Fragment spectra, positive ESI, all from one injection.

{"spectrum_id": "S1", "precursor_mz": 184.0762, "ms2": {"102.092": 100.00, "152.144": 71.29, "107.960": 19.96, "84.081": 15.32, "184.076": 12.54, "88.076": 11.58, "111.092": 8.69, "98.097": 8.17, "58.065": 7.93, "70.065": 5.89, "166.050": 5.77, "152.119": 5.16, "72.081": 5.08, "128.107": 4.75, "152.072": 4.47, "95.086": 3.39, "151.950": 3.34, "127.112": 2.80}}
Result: Fragments with one fitting formula: 111.092 C6H11N2+, 88.076 C4H10NO+, 58.065 C3H8N+. It comes off at 801 s.

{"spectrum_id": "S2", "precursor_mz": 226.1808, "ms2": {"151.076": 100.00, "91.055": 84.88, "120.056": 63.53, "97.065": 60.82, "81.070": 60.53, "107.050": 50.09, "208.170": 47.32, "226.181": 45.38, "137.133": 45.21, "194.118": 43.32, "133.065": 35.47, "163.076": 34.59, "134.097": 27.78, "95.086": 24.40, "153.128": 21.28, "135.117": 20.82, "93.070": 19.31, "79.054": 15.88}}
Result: Precursor loses H2O to 208.170, C3H9NO2 to 135.117. Composition C13H24NO2+; not identified further. A better scan would help confirm this. (p = 0.97). It comes off at 741 s.

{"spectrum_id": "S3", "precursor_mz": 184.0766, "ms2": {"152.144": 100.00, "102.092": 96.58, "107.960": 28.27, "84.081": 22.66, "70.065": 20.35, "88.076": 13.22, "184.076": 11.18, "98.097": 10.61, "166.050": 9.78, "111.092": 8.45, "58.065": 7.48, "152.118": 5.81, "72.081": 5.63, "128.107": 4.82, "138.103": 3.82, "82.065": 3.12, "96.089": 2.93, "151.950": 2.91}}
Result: Fragments with one fitting formula: 111.092 C6H11N2+, 88.076 C4H10NO+, 58.065 C3H8N+. It comes off at 772 s.

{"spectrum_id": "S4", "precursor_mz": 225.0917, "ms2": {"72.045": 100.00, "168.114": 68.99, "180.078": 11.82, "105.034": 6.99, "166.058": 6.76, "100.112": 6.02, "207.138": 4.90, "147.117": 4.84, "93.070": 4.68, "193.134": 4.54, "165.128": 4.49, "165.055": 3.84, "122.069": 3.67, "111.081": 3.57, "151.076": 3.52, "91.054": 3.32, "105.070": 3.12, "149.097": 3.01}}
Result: Ion formula probably C15H13O2+. The call may need more than this one scan. Much of the strong signal is not assigned to this ion. It comes off at 734 s.

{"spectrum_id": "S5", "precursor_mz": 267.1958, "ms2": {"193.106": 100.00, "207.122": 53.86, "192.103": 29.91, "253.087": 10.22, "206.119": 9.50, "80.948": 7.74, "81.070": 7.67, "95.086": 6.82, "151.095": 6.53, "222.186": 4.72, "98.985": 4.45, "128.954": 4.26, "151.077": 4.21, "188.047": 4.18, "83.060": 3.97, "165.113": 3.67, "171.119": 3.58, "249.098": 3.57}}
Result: Ion formula probably C16H27O3+. The call may need more than this one scan. Much of the strong signal is not assigned to this ion. It comes off at 769 s.

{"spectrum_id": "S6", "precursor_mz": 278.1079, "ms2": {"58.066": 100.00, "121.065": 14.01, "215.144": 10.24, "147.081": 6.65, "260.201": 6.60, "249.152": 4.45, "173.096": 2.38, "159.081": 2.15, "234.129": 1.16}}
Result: Fragments with one fitting formula: 58.066 C3H8N+. It comes off at 764 s.

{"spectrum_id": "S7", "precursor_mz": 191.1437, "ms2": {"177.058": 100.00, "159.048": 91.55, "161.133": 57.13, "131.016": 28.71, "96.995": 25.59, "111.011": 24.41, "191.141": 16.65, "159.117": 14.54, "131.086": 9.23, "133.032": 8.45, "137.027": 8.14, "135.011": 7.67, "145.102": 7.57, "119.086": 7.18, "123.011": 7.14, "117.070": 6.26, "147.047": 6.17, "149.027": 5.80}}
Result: Precursor loses CH2O to 161.133, CH4O to 159.117. Ion formula probably C13H19O+. Much of the strong signal is not assigned to this ion. It comes off at 770 s.

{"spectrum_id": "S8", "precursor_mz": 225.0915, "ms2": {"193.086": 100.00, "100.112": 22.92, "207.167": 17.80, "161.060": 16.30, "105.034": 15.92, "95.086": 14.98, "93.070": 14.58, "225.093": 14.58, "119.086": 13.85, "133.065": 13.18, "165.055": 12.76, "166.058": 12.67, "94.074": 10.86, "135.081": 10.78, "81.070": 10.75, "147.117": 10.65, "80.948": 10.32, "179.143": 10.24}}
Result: Ion formula probably C15H13O2+. A better scan would help confirm this. It comes off at 796 s.

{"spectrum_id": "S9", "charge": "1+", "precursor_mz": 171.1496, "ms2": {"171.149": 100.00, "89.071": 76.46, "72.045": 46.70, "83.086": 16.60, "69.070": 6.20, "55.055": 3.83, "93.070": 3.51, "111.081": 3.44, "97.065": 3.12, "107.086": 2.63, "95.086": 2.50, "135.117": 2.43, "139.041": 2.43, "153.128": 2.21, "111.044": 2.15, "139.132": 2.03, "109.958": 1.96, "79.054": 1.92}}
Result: [M+H]+ of C9H18N2O; best candidate, uncertain: 3-Cyclohexyl-1,1-dimethylurea, CN(C)C(=O)NC1CCCCC1. (p = 0.64). It comes off at 764 s.
Candidates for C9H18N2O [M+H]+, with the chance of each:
  3-Cyclohexyl-1,1-dimethylurea, CN(C)C(=O)NC1CCCCC1, p=0.64
  something else, p=0.36

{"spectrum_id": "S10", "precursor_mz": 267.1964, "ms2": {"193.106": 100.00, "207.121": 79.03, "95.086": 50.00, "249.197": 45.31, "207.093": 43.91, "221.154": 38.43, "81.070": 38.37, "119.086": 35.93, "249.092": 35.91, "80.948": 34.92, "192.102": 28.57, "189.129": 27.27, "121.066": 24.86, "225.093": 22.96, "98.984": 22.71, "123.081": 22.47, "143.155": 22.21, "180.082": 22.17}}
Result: Precursor loses C2H6O to 221.154. Ion formula probably C16H27O3+. The call may need more than this one scan. It comes off at 801 s.

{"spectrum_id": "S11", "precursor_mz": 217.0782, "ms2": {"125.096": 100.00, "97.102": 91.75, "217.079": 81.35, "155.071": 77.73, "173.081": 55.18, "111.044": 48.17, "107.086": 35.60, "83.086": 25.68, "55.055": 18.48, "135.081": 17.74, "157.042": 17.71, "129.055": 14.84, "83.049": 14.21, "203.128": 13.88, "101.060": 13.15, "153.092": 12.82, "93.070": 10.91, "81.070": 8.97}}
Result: Ion formula probably C13H14OP+. The call may need more than this one scan. It comes off at 756 s.

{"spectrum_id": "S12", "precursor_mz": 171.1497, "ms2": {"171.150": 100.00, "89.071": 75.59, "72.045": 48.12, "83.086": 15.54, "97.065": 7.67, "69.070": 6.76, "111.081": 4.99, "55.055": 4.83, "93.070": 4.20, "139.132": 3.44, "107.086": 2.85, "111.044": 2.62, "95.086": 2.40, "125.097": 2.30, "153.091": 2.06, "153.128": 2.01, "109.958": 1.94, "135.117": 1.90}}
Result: [M+H]+ of C9H18N2O; best candidate, uncertain: 3-Cyclohexyl-1,1-dimethylurea, CN(C)C(=O)NC1CCCCC1. (p = 0.63). It comes off at 786 s.
Candidates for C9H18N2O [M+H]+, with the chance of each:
  3-Cyclohexyl-1,1-dimethylurea, CN(C)C(=O)NC1CCCCC1, p=0.63
  something else, p=0.37

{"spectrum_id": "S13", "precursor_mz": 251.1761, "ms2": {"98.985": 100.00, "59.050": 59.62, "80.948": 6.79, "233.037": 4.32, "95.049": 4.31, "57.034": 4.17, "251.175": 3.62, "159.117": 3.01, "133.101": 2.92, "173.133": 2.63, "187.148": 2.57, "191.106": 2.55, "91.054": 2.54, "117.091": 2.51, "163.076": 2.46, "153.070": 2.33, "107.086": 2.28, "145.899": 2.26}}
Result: Ion formula probably C14H23N2O2+. Much of the strong signal is not assigned to this ion. It comes off at 743 s.

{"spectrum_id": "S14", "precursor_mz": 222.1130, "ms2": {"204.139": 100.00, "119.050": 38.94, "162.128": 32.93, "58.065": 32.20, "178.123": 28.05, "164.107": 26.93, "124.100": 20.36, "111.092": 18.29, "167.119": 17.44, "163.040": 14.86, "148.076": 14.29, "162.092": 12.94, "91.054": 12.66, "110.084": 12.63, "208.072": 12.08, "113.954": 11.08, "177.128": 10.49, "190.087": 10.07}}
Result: Precursor loses CH4O to 190.087, CO2 to 178.123, C3H9N to 163.040, C2H4O2 to 162.092. Likely formula C12H15NO3 ([M+H]+, ion C12H16NO3+). (p = 0.72). It comes off at 780 s.

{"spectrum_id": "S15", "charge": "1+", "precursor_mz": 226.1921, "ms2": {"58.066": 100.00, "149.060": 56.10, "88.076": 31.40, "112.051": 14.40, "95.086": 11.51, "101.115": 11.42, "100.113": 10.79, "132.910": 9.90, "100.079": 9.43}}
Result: Ion formula probably C12H24N3O+. (p = 0.55). It comes off at 787 s.

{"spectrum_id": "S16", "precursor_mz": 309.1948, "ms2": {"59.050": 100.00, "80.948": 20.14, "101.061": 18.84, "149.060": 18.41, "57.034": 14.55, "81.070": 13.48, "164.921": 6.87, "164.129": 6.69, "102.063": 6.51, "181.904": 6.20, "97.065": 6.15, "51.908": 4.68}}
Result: Fragments with one fitting formula: 164.129 C7H18NO3+, 97.065 C6H9O+, 81.070 C6H9+, 59.050 C3H7O+, 57.034 C3H5O+. It comes off at 783 s.

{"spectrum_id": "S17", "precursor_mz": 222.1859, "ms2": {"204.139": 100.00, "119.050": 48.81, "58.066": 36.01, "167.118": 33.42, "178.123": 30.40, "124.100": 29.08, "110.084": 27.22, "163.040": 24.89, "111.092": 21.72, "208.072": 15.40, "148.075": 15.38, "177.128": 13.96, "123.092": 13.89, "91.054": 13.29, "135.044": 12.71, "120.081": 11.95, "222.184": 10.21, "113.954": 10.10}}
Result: Precursor loses C2H7N to 177.128. Ion formula probably C14H24NO+. It comes off at 774 s.

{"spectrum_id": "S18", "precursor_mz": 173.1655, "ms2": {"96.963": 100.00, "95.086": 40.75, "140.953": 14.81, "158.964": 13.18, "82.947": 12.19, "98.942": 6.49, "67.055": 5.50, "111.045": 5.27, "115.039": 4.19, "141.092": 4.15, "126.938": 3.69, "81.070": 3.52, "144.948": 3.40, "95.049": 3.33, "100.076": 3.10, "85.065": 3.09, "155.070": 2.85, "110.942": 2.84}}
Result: Likely formula C9H20N2O ([M+H]+, ion C9H21N2O+). Much of the strong signal is not assigned to this ion. It comes off at 788 s.

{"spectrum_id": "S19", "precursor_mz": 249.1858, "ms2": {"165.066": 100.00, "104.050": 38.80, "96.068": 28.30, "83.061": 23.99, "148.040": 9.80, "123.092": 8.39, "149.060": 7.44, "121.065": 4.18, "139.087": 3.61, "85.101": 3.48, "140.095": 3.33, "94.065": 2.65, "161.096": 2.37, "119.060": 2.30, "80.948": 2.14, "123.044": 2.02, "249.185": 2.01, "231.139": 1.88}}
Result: Ion formula probably C16H25O2+. The call may need more than this one scan. Much of the strong signal is not assigned to this ion. It comes off at 772 s.

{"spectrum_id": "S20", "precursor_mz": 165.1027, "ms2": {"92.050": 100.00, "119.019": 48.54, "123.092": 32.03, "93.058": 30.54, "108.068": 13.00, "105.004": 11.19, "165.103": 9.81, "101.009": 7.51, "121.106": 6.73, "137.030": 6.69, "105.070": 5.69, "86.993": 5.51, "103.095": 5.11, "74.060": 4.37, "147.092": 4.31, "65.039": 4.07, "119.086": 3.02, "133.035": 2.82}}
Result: Precursor loses C2H2O to 123.092. Tentatively N-methyl-N'-phenylacetohydrazide, CC(=O)N(C)Nc1ccccc1 or a related isomer (C9H12N2O, [M+H]+). Class: Benzene and substituted derivatives. (p = 0.53). It comes off at 742 s.
Candidates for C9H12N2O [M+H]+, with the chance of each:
  N-methyl-N'-phenylacetohydrazide, CC(=O)N(C)Nc1ccccc1, p=0.18
  something else, p=0.82

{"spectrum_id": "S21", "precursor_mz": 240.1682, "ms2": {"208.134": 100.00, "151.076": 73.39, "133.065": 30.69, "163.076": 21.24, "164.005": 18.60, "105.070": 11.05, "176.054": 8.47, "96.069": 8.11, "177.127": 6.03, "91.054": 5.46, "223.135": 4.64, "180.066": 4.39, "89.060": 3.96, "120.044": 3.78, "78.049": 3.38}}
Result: Unassigned. It comes off at 737 s.

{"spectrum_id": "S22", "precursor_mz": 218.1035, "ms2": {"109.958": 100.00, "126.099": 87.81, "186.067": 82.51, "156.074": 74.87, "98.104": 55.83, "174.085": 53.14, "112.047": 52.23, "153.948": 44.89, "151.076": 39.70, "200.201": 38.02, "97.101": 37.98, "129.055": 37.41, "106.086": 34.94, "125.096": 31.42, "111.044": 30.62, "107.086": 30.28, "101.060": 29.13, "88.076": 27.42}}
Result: Fragments with one fitting formula: 151.076 C9H11O2+, 129.055 C6H9O3+, 111.044 C6H7O2+, 101.060 C5H9O2+, 97.101 C7H13+. It comes off at 786 s.

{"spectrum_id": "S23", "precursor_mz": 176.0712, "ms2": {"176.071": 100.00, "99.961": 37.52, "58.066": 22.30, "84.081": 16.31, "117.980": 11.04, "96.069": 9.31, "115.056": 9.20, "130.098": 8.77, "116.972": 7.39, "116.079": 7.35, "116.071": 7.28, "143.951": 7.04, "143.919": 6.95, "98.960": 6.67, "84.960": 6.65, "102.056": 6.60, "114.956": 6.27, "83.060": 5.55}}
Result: Composition C10H10NO2+; not identified further. A better scan would help confirm this. It comes off at 742 s.

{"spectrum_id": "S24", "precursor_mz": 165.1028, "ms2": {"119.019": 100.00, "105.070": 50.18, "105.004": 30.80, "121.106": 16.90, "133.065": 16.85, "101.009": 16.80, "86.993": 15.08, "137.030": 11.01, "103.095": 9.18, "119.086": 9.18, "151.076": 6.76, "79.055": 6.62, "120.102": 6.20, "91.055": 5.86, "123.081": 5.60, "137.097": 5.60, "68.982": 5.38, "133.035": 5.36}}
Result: Ion formula probably C9H13N2O+. The call may need more than this one scan. It comes off at 798 s.

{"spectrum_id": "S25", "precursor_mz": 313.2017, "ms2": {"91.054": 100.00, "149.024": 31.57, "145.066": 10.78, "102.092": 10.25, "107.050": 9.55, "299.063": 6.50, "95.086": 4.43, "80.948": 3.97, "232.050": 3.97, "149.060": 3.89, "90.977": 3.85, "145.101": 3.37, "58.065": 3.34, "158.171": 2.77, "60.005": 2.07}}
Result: Ion formula probably C17H29O5+. The call may need more than this one scan. (p = 0.63). It comes off at 767 s.

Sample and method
MS platform: Q Exactive
Preparation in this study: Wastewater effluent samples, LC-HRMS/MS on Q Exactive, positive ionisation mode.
Method: positive mode LC-MS/MS Q Exactive
Material: wastewater effluent
Project: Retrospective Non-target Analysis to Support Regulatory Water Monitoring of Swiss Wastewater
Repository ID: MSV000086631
